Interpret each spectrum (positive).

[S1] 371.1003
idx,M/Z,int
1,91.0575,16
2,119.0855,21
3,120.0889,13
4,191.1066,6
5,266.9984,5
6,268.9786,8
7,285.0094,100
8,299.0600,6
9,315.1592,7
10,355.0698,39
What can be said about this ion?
Likely siloxane background ion. This scan alone may not settle the call. tR 15.4 min.

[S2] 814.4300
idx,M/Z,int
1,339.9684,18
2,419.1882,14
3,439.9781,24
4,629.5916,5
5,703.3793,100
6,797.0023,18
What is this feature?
Tentatively CC(C)(c1ccc(O)cc1)c1ccc(OCC(O)COc2ccc(C(C)(C)c3ccc(OCC(O)COc4ccc(C(C)(C)c5ccc(O)cc5)cc4)cc3)cc2)cc1 (C51H56O8, [M+NH4]+). This scan alone may not settle the call. tR 15.3 min.
Peak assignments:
703.3793: C49H51O4+
419.1882: C29H25NO2+•
Chance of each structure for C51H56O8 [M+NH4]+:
CC(C)(c1ccc(O)cc1)c1ccc(OCC(O)COc2ccc(C(C)(C)c3ccc(OCC(O)COc4ccc(C(C)(C)c5ccc(O)cc5)cc4)cc3)cc2)cc1, p=0.67
something else, p=0.33

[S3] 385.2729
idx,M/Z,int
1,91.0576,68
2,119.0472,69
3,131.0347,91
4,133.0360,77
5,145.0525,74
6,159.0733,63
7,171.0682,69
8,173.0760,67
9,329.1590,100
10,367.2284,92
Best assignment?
Best ion formula, uncertain: C25H37O3+. This scan alone may not settle the call. Some main peaks are unassigned, so the spectrum may be mixed. tR 15.3 min.

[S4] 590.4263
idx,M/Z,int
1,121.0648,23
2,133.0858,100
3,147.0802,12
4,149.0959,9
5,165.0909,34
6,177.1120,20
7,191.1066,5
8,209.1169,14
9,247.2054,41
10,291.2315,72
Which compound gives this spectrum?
Tentatively CCCCCCCCCc1ccc(OCCOCCOCCOCCOCCOCCOCCOCCO)cc1 or a related isomer (C31H56O9, [M+NH4]+). tR 15.6 min.
Peak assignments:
291.2315: C19H31O2+
247.2054: C17H27O+
209.1169: C12H17O3+
191.1066: C12H15O2+
165.0909: C10H13O2+
149.0959: C10H13O+
147.0802: C10H11O+
121.0648: C8H9O+
Chance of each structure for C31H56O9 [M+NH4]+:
CCCCCCCCCc1ccc(OCCOCCOCCOCCOCCOCCOCCOCCO)cc1, p=0.26
CCCCCCC(C)(C)c1ccc(OCCOCCOCCOCCOCCOCCOCCOCCO)cc1, p=0.06
CCC(C)CCC(CC)c1ccc(OCCOCCOCCOCCOCCOCCOCCOCCO)cc1, p=0.04
CCCCC(CCCC)c1ccc(OCCOCCOCCOCCOCCOCCOCCOCCO)cc1, p=0.04
CCCCCC(C)(CC)c1ccc(OCCOCCOCCOCCOCCOCCOCCOCCO)cc1, p=0.03
something else, p=0.57

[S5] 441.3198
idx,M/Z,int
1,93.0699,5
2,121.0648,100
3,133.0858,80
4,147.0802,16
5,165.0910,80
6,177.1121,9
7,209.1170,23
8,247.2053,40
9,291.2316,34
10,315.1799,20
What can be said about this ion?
Tentatively CCCCCCCCCc1ccc(OCCOCCOCCOCCOCCO)cc1 or a related isomer (C25H44O6, [M+H]+). Likely class: Benzene and substituted derivatives. tR 15.5 min.
Peak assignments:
315.1799: C16H27O6+
291.2316: C19H31O2+
247.2053: C17H27O+
209.1170: C12H17O3+
165.0910: C10H13O2+
147.0802: C10H11O+
121.0648: C8H9O+
93.0699: C7H9+
Chance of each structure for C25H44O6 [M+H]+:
CCCCCCC(C)(C)c1ccc(OCCOCCOCCOCCOCCO)cc1, p=0.23
CCCCCCCCCc1ccc(OCCOCCOCCOCCOCCO)cc1, p=0.22
something else, p=0.55

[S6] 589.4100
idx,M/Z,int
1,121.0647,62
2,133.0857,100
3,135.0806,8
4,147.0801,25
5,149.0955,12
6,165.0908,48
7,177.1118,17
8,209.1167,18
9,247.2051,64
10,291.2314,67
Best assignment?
Tentative formulas, best first: C35H57O7+ 0.82. Top candidate: [M+H]+ of C35H56O7. If C35H57O7+: fragment formulas: 291.2314 C19H31O2+, 247.2051 C17H27O+, 209.1167 C12H17O3+, 165.0908 C10H13O2+, 149.0955 C10H13O+, 147.0801 C10H11O+, 135.0806 C9H11O+, 121.0647 C8H9O+. tR 15.6 min.

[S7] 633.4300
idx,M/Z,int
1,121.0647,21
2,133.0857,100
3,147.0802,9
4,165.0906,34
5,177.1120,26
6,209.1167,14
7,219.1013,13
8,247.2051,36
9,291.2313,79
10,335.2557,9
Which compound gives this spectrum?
Best ion formula, uncertain: C32H61N2O10+. tR 15.5 min.
Peak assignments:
291.2313: C19H31O2+
247.2051: C17H27O+
219.1013: C13H15O3+
209.1167: C12H17O3+
177.1120: C8H17O4+
165.0906: C10H13O2+
147.0802: C10H11O+
133.0857: C6H13O3+
121.0647: C8H9O+
Chance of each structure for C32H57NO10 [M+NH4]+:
CCCCCCCCCc1ccc(OCCOCCOCCOCCOCCOCCOCCOCCOC(N)=O)cc1 (in silico), p=0.18
something else, p=0.82

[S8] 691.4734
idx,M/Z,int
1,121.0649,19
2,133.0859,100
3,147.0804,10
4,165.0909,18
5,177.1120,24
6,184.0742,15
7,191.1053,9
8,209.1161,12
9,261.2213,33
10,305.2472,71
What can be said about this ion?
Fragments with one fitting formula: 133.0859 C6H13O3+, 121.0649 C8H9O+. Possible markers: 133.0859 (polyethylene glycol unit). tR 15.5 min.

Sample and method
Species: Homo sapiens
MS platform: LTQ Orbitrap Velos
Preparation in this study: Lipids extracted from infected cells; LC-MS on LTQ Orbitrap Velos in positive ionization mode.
Dose: MOI 5
Method: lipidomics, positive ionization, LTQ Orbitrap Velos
Time: 48 h post-infection
Material: cells
Strain: 2B4
Treatment: icSARS-CoV infection
Project: Lipidomics charactarization of SARS infected 2B4 cells positive ionization
